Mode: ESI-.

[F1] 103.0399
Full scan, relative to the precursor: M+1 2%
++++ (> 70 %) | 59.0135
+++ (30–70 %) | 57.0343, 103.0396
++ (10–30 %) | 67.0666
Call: Ion formula probably C4H7O3-. (p = 0.78). Eluted at 215 s. CE 35.
Peak assignments: 57.0343 = C3H5O-; 59.0135 = C2H3O2-; 103.0396 = C4H7O3- precursor

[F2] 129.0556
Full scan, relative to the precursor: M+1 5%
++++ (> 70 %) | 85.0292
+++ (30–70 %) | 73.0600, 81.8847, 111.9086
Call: Ion formula probably C6H9O3-. Much of the strong signal is not assigned to this ion. Eluted at 212 s. CE 35.

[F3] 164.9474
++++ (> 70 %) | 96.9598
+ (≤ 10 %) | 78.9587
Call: Reads as inorganic or metal-containing ion. (p = 0.80). Eluted at 215 s. CE 35.

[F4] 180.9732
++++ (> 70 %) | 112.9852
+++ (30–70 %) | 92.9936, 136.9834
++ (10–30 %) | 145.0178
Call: Likely Trifluoroacetic acid, O=C(O)C(F)(F)F (C2HF3O2, [M-H+HCOONa]-). This ion alone may not settle the call. (p = 0.71) The spectrum may be mixed. Eluted at 215 s. CE 35.
Peak assignments: 112.9852 = C2F3O2-; 136.9834 = C2HF3NaO2-

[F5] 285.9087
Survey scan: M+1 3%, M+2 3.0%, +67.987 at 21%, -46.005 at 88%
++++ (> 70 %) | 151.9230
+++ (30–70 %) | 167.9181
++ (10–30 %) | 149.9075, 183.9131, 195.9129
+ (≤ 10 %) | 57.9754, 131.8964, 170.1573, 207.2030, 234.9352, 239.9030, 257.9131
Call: Reads as inorganic or metal-containing ion. (p = 0.80). Eluted at 212 s. CE 35.

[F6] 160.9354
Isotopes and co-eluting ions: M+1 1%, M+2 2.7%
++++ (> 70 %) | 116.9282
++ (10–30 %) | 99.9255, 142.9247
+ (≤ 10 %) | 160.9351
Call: Reads as inorganic or metal-containing ion. (p = 0.80). Eluted at 213 s. CE 35.

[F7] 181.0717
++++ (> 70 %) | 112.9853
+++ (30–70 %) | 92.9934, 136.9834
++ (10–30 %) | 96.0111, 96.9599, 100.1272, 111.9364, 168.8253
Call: Ion formula probably C6H13O6-. Much of the strong signal is not assigned to this ion. The spectrum may be mixed. Eluted at 212 s. CE 35.

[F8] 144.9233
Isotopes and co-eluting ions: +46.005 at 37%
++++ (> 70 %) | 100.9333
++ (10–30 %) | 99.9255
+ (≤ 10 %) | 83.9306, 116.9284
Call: Reads as inorganic or metal-containing ion. (p = 0.80). Eluted at 216 s. CE 35.

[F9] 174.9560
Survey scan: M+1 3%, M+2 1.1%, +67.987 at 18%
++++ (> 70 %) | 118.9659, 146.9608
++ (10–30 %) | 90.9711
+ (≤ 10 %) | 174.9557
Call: Reads as calcium adduct ion (CaC3H3O6-). (p = 0.89). Eluted at 214 s. CE 35.

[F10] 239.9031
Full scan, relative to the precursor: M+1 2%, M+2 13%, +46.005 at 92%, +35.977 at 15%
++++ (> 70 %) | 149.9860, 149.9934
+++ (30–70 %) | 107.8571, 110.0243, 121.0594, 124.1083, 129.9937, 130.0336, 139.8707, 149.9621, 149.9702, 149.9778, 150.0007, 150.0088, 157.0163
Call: Reads as inorganic or metal-containing ion. This scan alone may not settle the call. (p = 0.78). Eluted at 216 s. CE 35.

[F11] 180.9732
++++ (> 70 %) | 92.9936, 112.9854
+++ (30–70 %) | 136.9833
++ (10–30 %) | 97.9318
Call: [M-H+HCOONa]- of C2HF3O2; best candidate, uncertain: Trifluoroacetic acid, O=C(O)C(F)(F)F. This ion alone may not settle the call. (p = 0.69) The spectrum may be mixed. Eluted at 210 s. CE 35.
Peak assignments: 112.9854 = C2F3O2-; 136.9833 = C2HF3NaO2-

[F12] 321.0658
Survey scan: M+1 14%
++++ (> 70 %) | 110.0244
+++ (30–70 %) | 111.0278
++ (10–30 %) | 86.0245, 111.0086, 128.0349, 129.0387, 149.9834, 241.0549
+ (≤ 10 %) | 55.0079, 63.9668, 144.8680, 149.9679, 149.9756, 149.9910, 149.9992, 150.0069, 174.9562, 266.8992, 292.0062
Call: Ion C11H14NO10-, likely [M-H]- of C11H15NO10; structure open. The selected precursor is its M+1 isotope peak. (p = 0.93). Eluted at 214 s. CE 35.

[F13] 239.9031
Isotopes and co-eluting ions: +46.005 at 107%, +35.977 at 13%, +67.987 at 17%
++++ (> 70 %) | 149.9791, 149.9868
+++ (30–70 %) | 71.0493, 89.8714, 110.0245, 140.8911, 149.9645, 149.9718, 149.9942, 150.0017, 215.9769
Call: Reads as inorganic or metal-containing ion. This scan alone may not settle the call. (p = 0.78). Eluted at 210 s. CE 35.

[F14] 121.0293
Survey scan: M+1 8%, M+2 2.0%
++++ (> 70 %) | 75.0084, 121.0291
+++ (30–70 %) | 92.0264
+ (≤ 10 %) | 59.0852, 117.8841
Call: Ion formula C7H5O2-; adduct and structure open. This scan alone may not settle the call. Eluted at 216 s. CE 35.

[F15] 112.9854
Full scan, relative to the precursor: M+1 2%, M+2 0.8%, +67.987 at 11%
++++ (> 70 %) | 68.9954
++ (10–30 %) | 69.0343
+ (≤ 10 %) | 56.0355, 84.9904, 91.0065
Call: Likely Trifluoroacetic acid, O=C(O)C(F)(F)F (C2HF3O2, [M-H]-). (p = 0.81). Eluted at 214 s. CE 35.
Ranked candidates for C2HF3O2 [M-H]-: Trifluoroacetic acid, O=C(O)C(F)(F)F 0.81; something else 0.19
Peak assignments: 68.9954 = CF3-; 84.9904 = CF3O-

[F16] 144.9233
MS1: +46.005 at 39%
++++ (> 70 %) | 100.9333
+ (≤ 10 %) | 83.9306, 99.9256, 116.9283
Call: Reads as inorganic or metal-containing ion. (p = 0.80). Eluted at 212 s. CE 35.

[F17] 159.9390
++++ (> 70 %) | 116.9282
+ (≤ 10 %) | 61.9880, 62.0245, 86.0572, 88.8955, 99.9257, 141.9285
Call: Reads as inorganic or metal-containing ion. (p = 0.80). Eluted at 214 s. CE 35.

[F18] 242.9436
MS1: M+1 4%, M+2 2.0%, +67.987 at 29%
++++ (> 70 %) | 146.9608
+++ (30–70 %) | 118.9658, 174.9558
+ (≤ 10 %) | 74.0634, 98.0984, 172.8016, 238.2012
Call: Reads as inorganic or metal-containing ion. This scan alone may not settle the call. (p = 0.78). Eluted at 211 s. CE 35.

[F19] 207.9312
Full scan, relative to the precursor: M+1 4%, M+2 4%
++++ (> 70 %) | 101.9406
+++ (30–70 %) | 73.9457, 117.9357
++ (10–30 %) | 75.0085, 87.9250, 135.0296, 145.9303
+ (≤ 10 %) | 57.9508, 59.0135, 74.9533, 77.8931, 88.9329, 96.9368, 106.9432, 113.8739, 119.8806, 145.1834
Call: Reads as inorganic or metal-containing ion. (p = 0.80). Eluted at 215 s. CE 35.

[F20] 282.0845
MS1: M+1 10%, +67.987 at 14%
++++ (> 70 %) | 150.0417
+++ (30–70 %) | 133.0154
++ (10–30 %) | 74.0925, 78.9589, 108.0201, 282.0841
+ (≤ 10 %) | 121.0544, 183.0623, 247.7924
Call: Likely Guanosine, Nc1nc2c(ncn2C2OC(CO)C(O)C2O)c(=O)[nH]1 (C10H13N5O5, [M-H]-). (p = 0.80). Eluted at 211 s. CE 35.
Ranked candidates for C10H13N5O5 [M-H]-: Guanosine, Nc1nc2c(ncn2C2OC(CO)C(O)C2O)c(=O)[nH]1 0.80; something else 0.20
Peak assignments: 108.0201 = C4H2N3O-; 150.0417 = C5H4N5O- from *n1cnc2c(=O)[nH]c(N)nc21; 282.0841 = C10H12N5O5- precursor

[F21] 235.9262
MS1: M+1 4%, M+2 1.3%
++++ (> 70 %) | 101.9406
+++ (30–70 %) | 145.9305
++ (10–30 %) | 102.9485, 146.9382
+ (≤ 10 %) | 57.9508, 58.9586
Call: Reads as inorganic or metal-containing ion. (p = 0.80). Eluted at 213 s. CE 35.

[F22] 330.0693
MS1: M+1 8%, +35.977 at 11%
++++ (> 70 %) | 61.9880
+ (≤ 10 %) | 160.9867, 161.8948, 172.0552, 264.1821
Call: No formula scored well. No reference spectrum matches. Eluted at 210 s. CE 35.

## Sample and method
Sample origin: Homo sapiens
Acquired on: Thermo Fusion Tribrid Orbitrap
This injection: material: colon biopsy; treatment: none (non-IBD control); clinical group: non-IBD control; sample source: Biopsy; chromatography: Reversed phase; ACQUITY UPLC CSH C18 (100 x 1 mm, 1.7 um)
Data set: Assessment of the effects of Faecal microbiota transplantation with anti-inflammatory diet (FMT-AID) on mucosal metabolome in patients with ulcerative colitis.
